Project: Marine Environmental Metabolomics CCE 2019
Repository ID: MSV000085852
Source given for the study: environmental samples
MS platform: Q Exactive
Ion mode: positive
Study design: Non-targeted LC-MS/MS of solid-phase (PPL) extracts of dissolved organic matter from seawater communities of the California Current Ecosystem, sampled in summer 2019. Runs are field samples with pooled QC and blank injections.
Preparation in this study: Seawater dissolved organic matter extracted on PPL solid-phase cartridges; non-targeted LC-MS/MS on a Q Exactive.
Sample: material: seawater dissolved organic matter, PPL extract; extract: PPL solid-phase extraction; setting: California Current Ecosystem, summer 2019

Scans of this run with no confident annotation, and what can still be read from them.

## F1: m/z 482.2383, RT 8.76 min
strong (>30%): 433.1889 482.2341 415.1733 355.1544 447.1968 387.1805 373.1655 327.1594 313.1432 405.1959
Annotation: Not annotated.

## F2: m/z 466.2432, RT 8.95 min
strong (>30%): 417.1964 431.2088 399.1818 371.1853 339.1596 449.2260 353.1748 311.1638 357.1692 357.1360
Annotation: The ion is C24H36NO8+.

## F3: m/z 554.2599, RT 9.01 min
strong (>30%): 81.0706 [C6H9+] 279.2798 276.2680 427.1727
medium (5-30%): 95.0859 [C7H11+] 126.1276 112.1124 367.1526 107.0857 [C8H11+] 505.2079 [C26H33O10+]
Annotation: Tentative composition C27H40NO11+.

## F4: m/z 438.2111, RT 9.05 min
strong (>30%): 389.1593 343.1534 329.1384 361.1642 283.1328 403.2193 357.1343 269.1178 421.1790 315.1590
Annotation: Ion C22H32NO8+, likely [M+NH4]+ of C22H28O8; structure open.

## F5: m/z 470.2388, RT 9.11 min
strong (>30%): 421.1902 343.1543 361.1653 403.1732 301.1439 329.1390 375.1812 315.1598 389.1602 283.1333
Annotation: Ion C23H36NO9+, likely [M+NH4]+ of C23H32O9; structure open.

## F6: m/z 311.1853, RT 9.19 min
strong (>30%): 209.1170 [C12H17O3+] 237.1119
medium (5-30%): 255.1224 153.0545 [C8H9O3+] 191.1064 [C12H15O2+] 111.0443 [C6H7O2+]
weak (<5%): 293.1744 181.0494 [C9H9O4+] 311.1856 [C17H27O5+ (precursor)] 181.1220
Annotation: Tentative composition C17H27O5+.

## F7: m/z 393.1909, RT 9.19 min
strong (>30%): 362.1674 344.1568 393.1930 [C21H29O7+ (precursor)] 361.1649 [C20H25O6+] 301.1435 [C18H21O4+] 255.1384 [C17H19O2+] 326.1462 241.1223 [C16H17O2+] 315.1593 [C19H23O4+] 273.1484 [C17H21O3+]
Annotation: Ion C21H29O7+, likely [M+H]+ of C21H28O7; structure open.

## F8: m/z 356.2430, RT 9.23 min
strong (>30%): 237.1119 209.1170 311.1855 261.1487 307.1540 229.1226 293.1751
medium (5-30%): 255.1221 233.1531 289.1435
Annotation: Tentative composition C19H34NO5+. A better scan would help confirm this. Some main peaks are unassigned, so the spectrum may be mixed.

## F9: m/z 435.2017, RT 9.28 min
strong (>30%): 435.2031 [C23H31O8+ (precursor)] 343.1550 [C20H23O5+] 403.1739 297.1483 [C19H21O3+] 255.1377 325.1440 [C20H21O4+] 283.1335 [C18H19O3+] 315.1592 [C19H23O4+] 241.1228 [C16H17O2+]
medium (5-30%): 223.1130 [C16H15O+]
Annotation: Ion C23H31O8+, likely [M+H]+ of C23H30O8; structure open.

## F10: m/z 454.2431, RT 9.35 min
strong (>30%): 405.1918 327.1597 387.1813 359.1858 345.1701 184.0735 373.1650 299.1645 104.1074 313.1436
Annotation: Low-mass fragments fit 104.1074 C5H14NO+.

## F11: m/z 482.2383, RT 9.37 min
strong (>30%): 433.1839 355.1540 [C21H23O5+] 373.1653 [C21H25O6+] 405.1916 [C22H29O7+] 387.1764 401.1570 327.1588 415.1668 465.2078 295.1335
Annotation: The ion is C24H36NO9+.

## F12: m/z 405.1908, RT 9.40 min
strong (>30%): 405.1901 [C22H29O7+ (precursor)] 313.1431 327.1590 [C20H23O4+] 267.1383 [C18H19O2+] 345.1694 [C20H25O5+] 373.1625 253.1229 [C17H17O2+] 239.1437 [C17H19O+] 225.1273 [C16H17O+] 328.0140
Annotation: The ion is C22H29O7+.

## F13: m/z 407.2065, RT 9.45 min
strong (>30%): 315.1593 [C19H23O4+] 255.1376 269.1537 [C18H21O2+] 330.0110 375.1808 [C21H27O6+] 297.1490 [C19H21O3+] 329.1745 [C20H25O4+] 241.1232 [C16H17O2+] 287.1647 [C18H23O3+] 407.2087 [C22H31O7+ (precursor)]
Annotation: Ion C22H31O7+, likely [M+H]+ of C22H30O7; structure open.

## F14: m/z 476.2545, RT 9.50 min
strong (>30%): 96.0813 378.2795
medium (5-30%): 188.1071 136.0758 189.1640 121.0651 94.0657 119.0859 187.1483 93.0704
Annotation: Mass differences fit H3PO4 to 378.2795. Low-mass fragments fit 136.0758 C8H10NO+, 121.0651 C8H9O+, 119.0859 C9H11+, 96.0813 C6H10N+, 94.0657 C6H8N+, 93.0704 C7H9+.

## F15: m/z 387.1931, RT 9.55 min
strong (>30%): 331.1305 [C17H19N2O5+] 175.0156
medium (5-30%): 275.0681 [C13H11N2O5+] 83.0498 [C5H7O+] 231.0784 227.0469
weak (<5%): 101.0602 [C5H9O2+] 267.1381 327.1593 355.1531
Annotation: Tentative composition C21H27N2O5+.
